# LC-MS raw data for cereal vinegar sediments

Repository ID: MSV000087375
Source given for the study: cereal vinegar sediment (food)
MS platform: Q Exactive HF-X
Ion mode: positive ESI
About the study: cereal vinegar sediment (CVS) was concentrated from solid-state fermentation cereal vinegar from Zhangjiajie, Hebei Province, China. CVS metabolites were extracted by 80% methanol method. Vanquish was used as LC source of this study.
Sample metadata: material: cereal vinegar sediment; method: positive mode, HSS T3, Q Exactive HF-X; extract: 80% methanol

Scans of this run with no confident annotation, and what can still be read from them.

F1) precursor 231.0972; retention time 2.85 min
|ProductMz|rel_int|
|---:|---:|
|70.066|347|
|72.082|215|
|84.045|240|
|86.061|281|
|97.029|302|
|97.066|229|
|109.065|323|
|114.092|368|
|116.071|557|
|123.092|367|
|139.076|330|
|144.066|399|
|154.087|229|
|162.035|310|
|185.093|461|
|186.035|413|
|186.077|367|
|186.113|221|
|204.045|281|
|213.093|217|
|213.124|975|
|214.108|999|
Likely formula C9H14N2O5 ([M+H]+, ion C9H15N2O5+).
Assigned peaks: 70.066 C4H8N+; 72.082 C4H10N+; 84.045 C4H6NO+; 86.061 C4H8NO+; 97.029 C5H5O2+; 97.066 C6H9O+; 109.065 C7H9O+; 114.092 C6H12NO+; 116.071 C5H10NO2+; 123.092 C7H11N2+; 139.076 C8H11O2+ loss of CH4N2O3; 144.066 C6H10NO3+ loss of C3H5NO2; 154.087 C8H12NO2+ loss of CH3NO3; 185.093 C8H13N2O3+ loss of CH2O2; 186.077 C8H12NO4+ loss of CH3NO

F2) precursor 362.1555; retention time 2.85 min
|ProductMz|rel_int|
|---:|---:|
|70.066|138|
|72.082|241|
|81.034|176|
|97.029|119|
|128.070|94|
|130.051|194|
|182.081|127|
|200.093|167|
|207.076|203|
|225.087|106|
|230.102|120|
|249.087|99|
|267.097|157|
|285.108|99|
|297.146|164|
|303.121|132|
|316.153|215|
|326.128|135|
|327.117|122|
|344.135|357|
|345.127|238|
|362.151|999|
By mass alone: 130.051 C5H8NO3+, 97.029 C5H5O2+, 81.034 C5H5O+, 72.082 C4H10N+, 70.066 C4H8N+. No confident formula. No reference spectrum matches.

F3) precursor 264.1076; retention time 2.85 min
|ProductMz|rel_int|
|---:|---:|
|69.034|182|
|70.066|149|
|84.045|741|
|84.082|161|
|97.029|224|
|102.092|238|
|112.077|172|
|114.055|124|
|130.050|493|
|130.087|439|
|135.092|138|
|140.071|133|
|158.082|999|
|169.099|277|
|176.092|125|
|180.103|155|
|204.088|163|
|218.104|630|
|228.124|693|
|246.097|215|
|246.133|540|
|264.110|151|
Likely formula C10H17NO7 ([M+H]+, ion C10H18NO7+).
Assigned peaks: 69.034 C4H5O+; 70.066 C4H8N+; 84.045 C4H6NO+; 84.082 C5H10N+; 97.029 C5H5O2+; 102.092 C5H12NO+; 112.077 C6H10NO+; 114.055 C5H8NO2+; 130.050 C5H8NO3+; 130.087 C6H12NO2+; 140.071 C7H10NO2+; 158.082 C7H12NO3+; 176.092 C7H14NO4+ loss of C3H4O3; 204.088 C8H14NO5+ loss of C2H4O2; 218.104 C9H16NO5+ loss of CH2O2; 264.110 C10H18NO7+ precursor

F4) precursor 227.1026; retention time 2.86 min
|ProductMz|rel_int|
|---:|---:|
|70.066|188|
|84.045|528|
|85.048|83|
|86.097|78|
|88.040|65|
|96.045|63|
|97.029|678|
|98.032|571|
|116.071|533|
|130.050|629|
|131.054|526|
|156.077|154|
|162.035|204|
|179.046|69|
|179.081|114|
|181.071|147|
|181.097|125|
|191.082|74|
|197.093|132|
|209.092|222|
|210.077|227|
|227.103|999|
Likely formula C10H14N2O4 ([M+H]+, ion C10H15N2O4+). Class: Carboxylic acids and derivatives.
Assigned peaks: 70.066 C4H8N+; 84.045 C4H6NO+; 86.097 C5H12N+; 88.040 C3H6NO2+; 96.045 C5H6NO+; 97.029 C5H5O2+; 116.071 C5H10NO2+; 130.050 C5H8NO3+ loss of C5H7NO; 179.046 C8H7N2O3+ loss of C2H8O; 179.081 C9H11N2O2+ loss of CH4O2; 191.082 C10H11N2O2+ loss of 2 H2O; 197.093 C9H13N2O3+ loss of CH2O; 210.077 C10H12NO4+ loss of NH3; 227.103 C10H15N2O4+ precursor

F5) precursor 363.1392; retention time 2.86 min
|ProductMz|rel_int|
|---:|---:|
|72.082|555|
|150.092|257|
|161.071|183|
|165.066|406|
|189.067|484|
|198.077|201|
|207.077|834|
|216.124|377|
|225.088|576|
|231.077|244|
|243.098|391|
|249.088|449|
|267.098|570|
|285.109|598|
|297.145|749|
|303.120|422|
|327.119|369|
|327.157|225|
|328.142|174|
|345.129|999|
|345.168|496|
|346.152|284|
Likely formula C14H22N2O9 ([M+H]+, ion C14H23N2O9+).
Assigned peaks: 72.082 C4H10N+; 150.092 C9H12NO+; 161.071 C9H9N2O+; 165.066 C8H9N2O2+; 189.067 C10H9N2O2+; 198.077 C9H12NO4+; 216.124 C10H18NO4+; 225.088 C10H13N2O4+; 231.077 C12H11N2O3+; 243.098 C10H15N2O5+; 249.088 C12H13N2O4+; 267.098 C12H15N2O5+ loss of C2H8O4; 285.109 C12H17N2O6+ loss of C2H6O3; 303.120 C12H19N2O7+ loss of C2H4O2; 327.119 C14H19N2O7+ loss of 2 H2O

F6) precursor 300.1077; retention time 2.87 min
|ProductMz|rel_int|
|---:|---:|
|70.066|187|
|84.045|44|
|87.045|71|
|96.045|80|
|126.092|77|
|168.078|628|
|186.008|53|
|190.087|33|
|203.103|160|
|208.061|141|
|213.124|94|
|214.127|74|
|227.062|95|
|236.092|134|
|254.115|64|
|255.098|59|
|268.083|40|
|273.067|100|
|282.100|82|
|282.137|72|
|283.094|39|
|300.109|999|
Best ion formula, uncertain: C13H18NO7+. Another ion of the same compound would help confirm this.
Assigned peaks: 70.066 C4H8N+; 84.045 C4H6NO+; 87.045 C4H7O2+; 96.045 C5H6NO+; 126.092 C7H12NO+; 168.078 C9H12O3+•; 190.087 C11H12NO2+; 208.061 C10H10NO4+ loss of C3H8O3; 236.092 C12H14NO4+ loss of CH2O2 + H2O; 268.083 C12H14NO6+ loss of CH4O; 300.109 C13H18NO7+ precursor

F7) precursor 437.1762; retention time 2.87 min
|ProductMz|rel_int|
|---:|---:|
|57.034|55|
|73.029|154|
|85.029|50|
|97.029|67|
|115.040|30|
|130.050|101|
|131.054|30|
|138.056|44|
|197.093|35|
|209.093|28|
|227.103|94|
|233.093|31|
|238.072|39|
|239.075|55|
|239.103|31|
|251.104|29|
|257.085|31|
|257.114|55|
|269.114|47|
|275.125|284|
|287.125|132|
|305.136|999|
Likely formula C17H28N2O11 ([M+H]+, ion C17H29N2O11+).
Assigned peaks: 57.034 C3H5O+; 73.029 C3H5O2+; 85.029 C4H5O2+; 97.029 C5H5O2+; 130.050 C5H8NO3+; 138.056 C7H8NO2+; 227.103 C10H15N2O4+; 257.114 C11H17N2O5+; 269.114 C12H17N2O5+; 275.125 C11H19N2O6+; 287.125 C12H19N2O6+; 305.136 C12H21N2O7+

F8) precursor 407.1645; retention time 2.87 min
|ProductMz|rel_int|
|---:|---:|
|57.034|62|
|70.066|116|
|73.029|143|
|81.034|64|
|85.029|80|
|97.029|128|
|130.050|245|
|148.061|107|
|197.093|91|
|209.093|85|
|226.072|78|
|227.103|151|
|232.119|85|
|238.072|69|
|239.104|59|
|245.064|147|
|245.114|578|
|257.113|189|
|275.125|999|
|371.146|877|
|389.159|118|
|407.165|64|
Likely formula C16H26N2O10 ([M+H]+, ion C16H27N2O10+).
Assigned peaks: 57.034 C3H5O+; 70.066 C4H8N+; 73.029 C3H5O2+; 81.034 C5H5O+; 85.029 C4H5O2+; 97.029 C5H5O2+; 130.050 C5H8NO3+; 148.061 C5H10NO4+; 197.093 C9H13N2O3+; 209.093 C10H13N2O3+; 226.072 C10H12NO5+; 227.103 C10H15N2O4+; 232.119 C10H18NO5+; 239.104 C11H15N2O4+; 245.114 C10H17N2O5+; 275.125 C11H19N2O6+; 371.146 C16H23N2O8+ loss of 2 H2O; 407.165 C16H27N2O10+ precursor

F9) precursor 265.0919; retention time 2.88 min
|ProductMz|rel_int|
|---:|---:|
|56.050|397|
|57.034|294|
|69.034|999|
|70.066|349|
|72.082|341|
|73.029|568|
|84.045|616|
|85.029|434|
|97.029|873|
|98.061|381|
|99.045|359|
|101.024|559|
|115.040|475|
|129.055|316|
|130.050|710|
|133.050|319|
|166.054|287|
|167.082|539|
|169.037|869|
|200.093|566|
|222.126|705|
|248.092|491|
Mass differences fit C5H8O4 to 133.050, C6H12O6 to 85.029. By mass alone: 167.082 C8H11N2O2+, 133.050 C5H9O4+, 129.055 C6H9O3+, 115.040 C5H7O3+, 101.024 C4H5O3+, 99.045 C5H7O2+, 98.061 C5H8NO+, 97.029 C5H5O2+, 85.029 C4H5O2+, 84.045 C4H6NO+, 72.082 C4H10N+, 70.066 C4H8N+, 69.034 C4H5O+, 57.034 C3H5O+. No confident formula. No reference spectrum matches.

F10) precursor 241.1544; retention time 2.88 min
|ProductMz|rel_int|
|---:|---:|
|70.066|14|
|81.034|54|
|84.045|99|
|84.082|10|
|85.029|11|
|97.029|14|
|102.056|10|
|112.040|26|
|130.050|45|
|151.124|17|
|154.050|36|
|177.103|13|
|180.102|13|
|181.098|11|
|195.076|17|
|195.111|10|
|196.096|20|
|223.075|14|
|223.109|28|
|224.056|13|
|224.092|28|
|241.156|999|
Best ion formula, uncertain: C12H21N2O3+. Another ion of the same compound would help confirm this.
Assigned peaks: 70.066 C4H8N+; 81.034 C5H5O+; 84.045 C4H6NO+; 84.082 C5H10N+; 85.029 C4H5O2+; 97.029 C5H5O2+; 102.056 C4H8NO2+; 112.040 C5H6NO2+; 130.050 C5H8NO3+; 151.124 C9H15N2+ loss of C3H6O3; 154.050 C7H8NO3+ loss of C5H13N; 177.103 C10H13N2O+ loss of C2H8O2; 180.102 C10H14NO2+ loss of C2H7NO; 181.098 C9H13N2O2+ loss of C3H8O; 241.156 C12H21N2O3+ precursor

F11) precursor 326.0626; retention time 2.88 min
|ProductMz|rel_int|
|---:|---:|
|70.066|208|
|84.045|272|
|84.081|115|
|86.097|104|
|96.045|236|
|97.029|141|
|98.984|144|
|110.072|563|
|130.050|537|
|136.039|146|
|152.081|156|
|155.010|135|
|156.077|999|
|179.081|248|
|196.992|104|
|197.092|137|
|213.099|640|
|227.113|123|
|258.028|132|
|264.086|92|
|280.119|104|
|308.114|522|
By mass alone: 156.077 C6H10N3O2+, 130.050 C5H8NO3+, 110.072 C5H8N3+, 97.029 C5H5O2+, 96.045 C5H6NO+, 86.097 C5H12N+, 84.081 C5H10N+, 84.045 C4H6NO+, 70.066 C4H8N+. No confident formula. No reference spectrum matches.

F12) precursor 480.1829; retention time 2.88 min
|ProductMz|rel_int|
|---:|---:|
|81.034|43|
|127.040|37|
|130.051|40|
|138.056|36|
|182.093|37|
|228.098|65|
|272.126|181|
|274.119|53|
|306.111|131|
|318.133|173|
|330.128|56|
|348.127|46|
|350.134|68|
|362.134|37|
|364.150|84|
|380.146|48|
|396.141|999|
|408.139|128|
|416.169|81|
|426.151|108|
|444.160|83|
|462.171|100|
Likely formula C18H29N3O12 ([M+H]+, ion C18H30N3O12+).
Assigned peaks: 81.034 C5H5O+; 228.098 C9H14N3O4+; 272.126 C11H18N3O5+; 306.111 C16H18O6+•; 318.133 C14H22O8+•; 348.127 C9H22N3O11+; 380.146 C17H22N3O7+; 396.141 C17H22N3O8+ loss of CH8O4; 408.139 C15H24N2O11+•; 416.169 C17H26N3O9+ loss of CH2O2 + H2O; 426.151 C18H24N3O9+ loss of 3 H2O

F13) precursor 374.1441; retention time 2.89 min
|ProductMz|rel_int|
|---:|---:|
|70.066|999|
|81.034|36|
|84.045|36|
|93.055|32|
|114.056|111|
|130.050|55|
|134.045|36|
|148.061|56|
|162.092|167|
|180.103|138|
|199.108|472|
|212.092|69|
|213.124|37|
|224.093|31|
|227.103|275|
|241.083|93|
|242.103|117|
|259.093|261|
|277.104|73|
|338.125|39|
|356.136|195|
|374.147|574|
Best ion formula, uncertain: C16H24NO9+. A better scan would help confirm this.
Assigned peaks: 70.066 C4H8N+; 114.056 C5H8NO2+; 130.050 C5H8NO3+; 148.061 C5H10NO4+; 162.092 C10H12NO+; 180.103 C10H14NO2+; 212.092 C10H14NO4+; 242.103 C11H16NO5+; 356.136 C16H22NO8+ loss of H2O; 374.147 C16H24NO9+ precursor

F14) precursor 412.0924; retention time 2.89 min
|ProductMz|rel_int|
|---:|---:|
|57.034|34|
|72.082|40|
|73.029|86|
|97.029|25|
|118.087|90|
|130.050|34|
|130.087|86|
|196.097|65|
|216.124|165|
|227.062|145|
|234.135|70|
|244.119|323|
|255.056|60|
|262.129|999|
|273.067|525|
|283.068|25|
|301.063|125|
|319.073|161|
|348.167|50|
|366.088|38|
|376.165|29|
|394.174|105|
By mass alone: 130.087 C6H12NO2+, 118.087 C5H12NO2+, 73.029 C3H5O2+. Ranked ion formulas (unconfirmed): C14H24NO9P2+ (score 0.09, explains 82%). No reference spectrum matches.

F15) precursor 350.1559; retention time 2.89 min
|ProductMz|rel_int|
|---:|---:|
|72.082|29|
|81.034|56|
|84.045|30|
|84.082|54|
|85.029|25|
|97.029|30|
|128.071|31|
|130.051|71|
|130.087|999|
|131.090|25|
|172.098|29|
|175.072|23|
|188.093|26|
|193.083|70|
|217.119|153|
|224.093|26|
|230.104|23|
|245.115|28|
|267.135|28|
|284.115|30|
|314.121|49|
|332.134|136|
Best ion formula, uncertain: C13H24N3O8+.
Assigned peaks: 81.034 C5H5O+; 84.082 C5H10N+; 130.051 C5H8NO3+; 130.087 C6H12NO2+; 193.083 C6H13N2O5+; 217.119 C9H17N2O4+

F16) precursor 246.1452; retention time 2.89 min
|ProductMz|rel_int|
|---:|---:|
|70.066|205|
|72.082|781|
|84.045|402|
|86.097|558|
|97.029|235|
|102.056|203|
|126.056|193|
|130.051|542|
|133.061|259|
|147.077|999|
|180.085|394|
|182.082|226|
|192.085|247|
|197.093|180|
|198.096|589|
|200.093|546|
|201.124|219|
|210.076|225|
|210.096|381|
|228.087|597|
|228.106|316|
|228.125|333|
Mass differences fit CH3NO to 201.124. By mass alone: 147.077 C5H11N2O3+, 130.051 C5H8NO3+, 126.056 C6H8NO2+, 102.056 C4H8NO2+, 97.029 C5H5O2+, 86.097 C5H12N+, 84.045 C4H6NO+, 72.082 C4H10N+, 70.066 C4H8N+. No confident formula. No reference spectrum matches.

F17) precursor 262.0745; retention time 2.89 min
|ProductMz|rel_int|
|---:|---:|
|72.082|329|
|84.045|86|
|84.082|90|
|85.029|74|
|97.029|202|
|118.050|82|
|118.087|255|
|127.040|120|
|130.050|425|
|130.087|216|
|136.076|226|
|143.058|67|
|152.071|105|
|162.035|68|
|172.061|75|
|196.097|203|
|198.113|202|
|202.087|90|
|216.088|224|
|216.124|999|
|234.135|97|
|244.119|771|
By mass alone: 172.061 C7H10NO4+, 136.076 C8H10NO+, 130.087 C6H12NO2+, 130.050 C5H8NO3+, 127.040 C6H7O3+, 118.087 C5H12NO2+, 118.050 C4H8NO3+, 97.029 C5H5O2+, 85.029 C4H5O2+, 84.082 C5H10N+, 84.045 C4H6NO+, 72.082 C4H10N+. No confident formula. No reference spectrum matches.

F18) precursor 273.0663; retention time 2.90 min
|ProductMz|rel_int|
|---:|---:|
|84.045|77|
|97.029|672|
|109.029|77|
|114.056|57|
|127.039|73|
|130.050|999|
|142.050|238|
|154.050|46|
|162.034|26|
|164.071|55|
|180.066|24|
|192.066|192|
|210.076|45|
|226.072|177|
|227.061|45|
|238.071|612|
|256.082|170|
By mass alone: 142.050 C6H8NO3+, 130.050 C5H8NO3+, 114.056 C5H8NO2+, 109.029 C6H5O2+, 84.045 C4H6NO+. No confident formula. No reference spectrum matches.

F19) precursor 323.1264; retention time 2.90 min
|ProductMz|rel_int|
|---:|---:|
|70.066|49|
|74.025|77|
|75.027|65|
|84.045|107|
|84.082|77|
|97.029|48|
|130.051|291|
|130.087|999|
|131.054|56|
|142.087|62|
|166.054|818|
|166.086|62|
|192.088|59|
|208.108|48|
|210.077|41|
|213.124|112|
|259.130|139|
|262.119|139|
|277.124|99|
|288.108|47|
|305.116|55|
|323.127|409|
By mass alone: 142.087 C7H12NO2+, 130.087 C6H12NO2+, 130.051 C5H8NO3+, 84.082 C5H10N+, 84.045 C4H6NO+, 74.025 C2H4NO2+. Ranked ion formulas (unconfirmed): C12H23N2O6S+ (score 0.50, explains 82%). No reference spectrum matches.

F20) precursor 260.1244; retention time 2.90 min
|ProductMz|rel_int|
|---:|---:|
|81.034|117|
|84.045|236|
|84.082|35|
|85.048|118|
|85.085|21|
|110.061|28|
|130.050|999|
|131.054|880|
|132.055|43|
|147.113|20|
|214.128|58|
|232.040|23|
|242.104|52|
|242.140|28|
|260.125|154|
By mass alone: 130.050 C5H8NO3+, 84.045 C4H6NO+, 81.034 C5H5O+. No confident formula. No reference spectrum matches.

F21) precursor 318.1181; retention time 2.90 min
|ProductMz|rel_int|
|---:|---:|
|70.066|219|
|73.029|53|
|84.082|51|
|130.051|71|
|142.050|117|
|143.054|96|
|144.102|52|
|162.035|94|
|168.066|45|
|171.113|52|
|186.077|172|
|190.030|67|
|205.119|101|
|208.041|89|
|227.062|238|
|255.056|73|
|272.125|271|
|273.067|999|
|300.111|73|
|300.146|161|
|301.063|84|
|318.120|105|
Best ion formula, uncertain: C13H20NO8+. Another ion of the same compound would help confirm this.

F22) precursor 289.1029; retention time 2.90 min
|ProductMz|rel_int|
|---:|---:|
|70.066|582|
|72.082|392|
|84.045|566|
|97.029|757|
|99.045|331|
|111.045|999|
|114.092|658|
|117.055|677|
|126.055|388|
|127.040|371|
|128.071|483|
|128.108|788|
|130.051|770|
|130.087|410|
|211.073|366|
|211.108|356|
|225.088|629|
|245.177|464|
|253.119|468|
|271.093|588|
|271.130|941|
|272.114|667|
Mass differences fit H2O to 271.093, CH2O2 + H2O to 225.088. By mass alone: 130.087 C6H12NO2+, 130.051 C5H8NO3+, 128.108 C7H14NO+, 128.071 C6H10NO2+, 127.040 C6H7O3+, 126.055 C6H8NO2+, 117.055 C5H9O3+, 114.092 C6H12NO+, 111.045 C6H7O2+, 99.045 C5H7O2+, 97.029 C5H5O2+, 84.045 C4H6NO+, 72.082 C4H10N+, 70.066 C4H8N+. No confident formula. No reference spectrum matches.
